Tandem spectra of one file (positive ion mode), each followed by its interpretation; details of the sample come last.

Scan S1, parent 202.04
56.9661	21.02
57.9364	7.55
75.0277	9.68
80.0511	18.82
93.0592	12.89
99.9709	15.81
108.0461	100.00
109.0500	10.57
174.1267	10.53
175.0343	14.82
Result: Likely inorganic or metal-containing ion. A better scan would help confirm this. Estimated probability 0.78. It comes off at 0.0 min.

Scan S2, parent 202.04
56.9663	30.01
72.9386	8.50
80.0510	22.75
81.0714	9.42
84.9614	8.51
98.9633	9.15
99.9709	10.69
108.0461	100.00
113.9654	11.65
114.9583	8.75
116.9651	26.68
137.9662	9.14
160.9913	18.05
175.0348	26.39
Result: Likely inorganic or metal-containing ion. A better scan would help confirm this. Estimated probability 0.78. It comes off at 0.1 min.

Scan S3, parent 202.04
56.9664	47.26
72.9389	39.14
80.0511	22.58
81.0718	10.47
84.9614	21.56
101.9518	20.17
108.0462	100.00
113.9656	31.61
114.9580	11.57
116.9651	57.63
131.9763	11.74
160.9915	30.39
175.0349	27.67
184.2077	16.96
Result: Likely inorganic or metal-containing ion. Estimated probability 0.80. It comes off at 0.2 min.

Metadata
Listed for the study as a whole: Bacteria, Fungi
Acquired on: Q Exactive Plus
Run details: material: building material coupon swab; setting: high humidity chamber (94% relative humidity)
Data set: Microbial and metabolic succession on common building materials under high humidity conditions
Keywords: metabolomics, built environment
Accession: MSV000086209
